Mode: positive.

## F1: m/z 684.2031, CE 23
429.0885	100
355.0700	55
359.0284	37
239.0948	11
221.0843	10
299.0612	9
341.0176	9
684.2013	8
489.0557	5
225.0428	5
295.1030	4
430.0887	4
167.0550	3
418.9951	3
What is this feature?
Reads as siloxane background ion. Confidence 0.95. The spectrum may be mixed. It comes off at 548 s.

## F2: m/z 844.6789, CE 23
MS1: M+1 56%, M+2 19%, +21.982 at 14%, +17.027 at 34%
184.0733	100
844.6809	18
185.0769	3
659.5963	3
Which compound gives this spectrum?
C48H95NO8P+; most likely C48H94NO8P as [M+H]+. No structure assigned. Confidence 0.88. It comes off at 540 s.
Peaks:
184.0733 C5H15NO4P+
844.6809 precursor

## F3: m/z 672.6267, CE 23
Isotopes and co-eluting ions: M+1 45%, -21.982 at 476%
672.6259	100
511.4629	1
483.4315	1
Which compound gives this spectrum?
Composition C42H83NNaO3+; not identified further. This ion alone may not settle the call. It comes off at 546 s.

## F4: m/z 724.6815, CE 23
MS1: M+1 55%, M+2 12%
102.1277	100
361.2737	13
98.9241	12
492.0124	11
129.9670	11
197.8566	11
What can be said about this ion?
Ion formula probably C45H90NO5+. Confidence 0.77. It comes off at 542 s.
Peaks:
361.2737 C23H37O3+

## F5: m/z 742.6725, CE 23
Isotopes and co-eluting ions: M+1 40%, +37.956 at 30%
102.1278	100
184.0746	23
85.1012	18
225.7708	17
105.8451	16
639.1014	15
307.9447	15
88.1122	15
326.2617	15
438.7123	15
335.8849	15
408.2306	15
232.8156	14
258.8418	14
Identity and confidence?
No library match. Formula: undetermined. It comes off at 539 s.

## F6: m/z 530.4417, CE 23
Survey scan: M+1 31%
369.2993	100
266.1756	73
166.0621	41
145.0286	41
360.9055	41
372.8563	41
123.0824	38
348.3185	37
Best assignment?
Ion formula probably C30H60NO6+. This scan alone may not settle the call. Confidence 0.87. It comes off at 547 s.
Peaks:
145.0286 C9H5O2+
166.0621 C9H10O3+•
266.1756 C15H24NO3+
369.2993 C22H41O4+

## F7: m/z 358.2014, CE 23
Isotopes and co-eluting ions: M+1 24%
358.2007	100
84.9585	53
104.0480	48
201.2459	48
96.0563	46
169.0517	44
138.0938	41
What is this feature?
Ion formula probably C21H28NO4+. This scan alone may not settle the call. It comes off at 539 s.

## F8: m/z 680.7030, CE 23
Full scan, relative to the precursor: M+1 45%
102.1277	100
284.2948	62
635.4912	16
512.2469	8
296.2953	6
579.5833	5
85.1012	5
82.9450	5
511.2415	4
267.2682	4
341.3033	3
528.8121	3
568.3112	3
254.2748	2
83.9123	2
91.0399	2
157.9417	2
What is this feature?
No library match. Tentative formulas, best first: C43H90N3O2+ (score 0.45, explains 58%). It comes off at 540 s.

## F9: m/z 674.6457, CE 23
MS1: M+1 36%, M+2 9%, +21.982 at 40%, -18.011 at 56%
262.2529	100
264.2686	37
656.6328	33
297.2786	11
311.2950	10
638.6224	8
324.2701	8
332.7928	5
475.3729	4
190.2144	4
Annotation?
Tentatively the lipid Cer 44:3;O2 (C44H83NO3, [M+H]+). Confidence 0.59. It comes off at 543 s.
Peaks:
262.2529 C18H32N+
264.2686 C18H34N+
297.2786 C19H37O2+
311.2950 C20H39O2+
638.6224 C44H80NO+ (loss of 2 H2O)
656.6328 C44H82NO2+ (loss of H2O)

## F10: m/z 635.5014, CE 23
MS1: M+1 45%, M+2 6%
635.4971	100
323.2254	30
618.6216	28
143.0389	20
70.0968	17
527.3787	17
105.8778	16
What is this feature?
Ion formula probably C37H72KO5+. This ion alone may not settle the call. It comes off at 538 s.

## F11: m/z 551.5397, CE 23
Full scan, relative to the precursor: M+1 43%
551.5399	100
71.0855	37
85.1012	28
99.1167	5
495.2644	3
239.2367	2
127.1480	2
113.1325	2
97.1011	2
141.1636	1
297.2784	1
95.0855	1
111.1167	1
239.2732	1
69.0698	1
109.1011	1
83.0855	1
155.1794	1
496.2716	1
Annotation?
Ion formula probably C36H71O3+. This ion alone may not settle the call. Confidence 0.88. It comes off at 549 s.
Peaks:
71.0855 C5H11+
85.1012 C6H13+
97.1011 C7H13+
99.1167 C7H15+
113.1325 C8H17+
127.1480 C9H19+
239.2367 C16H31O+
551.5399 precursor

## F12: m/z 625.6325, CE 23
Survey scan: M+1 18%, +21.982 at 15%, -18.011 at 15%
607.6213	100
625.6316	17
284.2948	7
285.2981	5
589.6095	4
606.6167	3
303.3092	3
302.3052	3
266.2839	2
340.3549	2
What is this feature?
Composition C40H82NO3+; not identified further. The selected precursor is its M+1 isotope peak. It comes off at 542 s.

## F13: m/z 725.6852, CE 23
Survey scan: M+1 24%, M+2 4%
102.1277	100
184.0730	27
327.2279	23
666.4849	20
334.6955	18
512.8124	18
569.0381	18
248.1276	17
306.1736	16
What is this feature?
Ion formula probably C45H90NO5+. The selected precursor is its M+1 isotope peak. It comes off at 542 s.

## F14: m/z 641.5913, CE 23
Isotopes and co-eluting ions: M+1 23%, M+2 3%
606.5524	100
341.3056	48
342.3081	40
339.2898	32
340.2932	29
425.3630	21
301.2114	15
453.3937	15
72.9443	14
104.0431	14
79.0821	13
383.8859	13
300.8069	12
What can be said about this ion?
Ion formula probably C39H78NO5+. The selected precursor is its M+1 isotope peak. It comes off at 542 s.

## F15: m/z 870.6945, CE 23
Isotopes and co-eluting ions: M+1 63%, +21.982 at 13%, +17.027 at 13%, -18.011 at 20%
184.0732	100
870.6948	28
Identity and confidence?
C50H97NO8P+; most likely C50H96NO8P as [M+H]+. No structure assigned. Class: Glycerophospholipids. Confidence 0.82. It comes off at 543 s.
Peaks:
184.0732 C5H15NO4P+
870.6948 precursor

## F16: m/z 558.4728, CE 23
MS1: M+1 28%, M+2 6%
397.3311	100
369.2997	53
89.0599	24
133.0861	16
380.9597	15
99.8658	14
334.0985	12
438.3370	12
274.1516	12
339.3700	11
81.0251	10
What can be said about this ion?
Ion formula probably C32H64NO6+. It comes off at 543 s.
Peaks:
369.2997 C22H41O4+
397.3311 C24H45O4+

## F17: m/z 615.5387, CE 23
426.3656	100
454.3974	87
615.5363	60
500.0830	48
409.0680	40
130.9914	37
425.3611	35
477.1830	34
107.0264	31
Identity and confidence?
Ion formula probably C36H72NO6+. The selected precursor is its M+1 isotope peak. The spectrum may be mixed. It comes off at 540 s.

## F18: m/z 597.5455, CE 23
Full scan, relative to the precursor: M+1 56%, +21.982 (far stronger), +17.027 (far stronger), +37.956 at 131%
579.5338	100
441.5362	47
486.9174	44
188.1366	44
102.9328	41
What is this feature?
C37H73O5+; most likely C37H72O5 as [M+H]+. No structure assigned. It comes off at 538 s.

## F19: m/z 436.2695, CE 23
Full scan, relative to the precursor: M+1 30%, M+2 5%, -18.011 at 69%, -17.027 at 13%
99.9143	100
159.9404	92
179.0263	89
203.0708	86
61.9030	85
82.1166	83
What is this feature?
Ion formula probably C24H38NO6+. This scan alone may not settle the call. Much of the strong signal is not assigned to this ion. It comes off at 545 s.

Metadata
Source: Homo sapiens
MS platform: Thermo Orbitrap Exploris 240
Preparation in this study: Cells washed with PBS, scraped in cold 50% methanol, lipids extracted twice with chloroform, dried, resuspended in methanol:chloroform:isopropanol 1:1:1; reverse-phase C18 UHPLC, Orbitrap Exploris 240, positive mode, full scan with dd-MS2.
This injection: material: cultured fibroblast cells; treatment: HCMV infection (TB40/E-GFP); strain: HFF-hTERT fibroblasts; time: 48 hours post infection; chromatography: Reversed phase; Phenomenex Kinetex C18 (100 x 2.1mm,2.6um)
Data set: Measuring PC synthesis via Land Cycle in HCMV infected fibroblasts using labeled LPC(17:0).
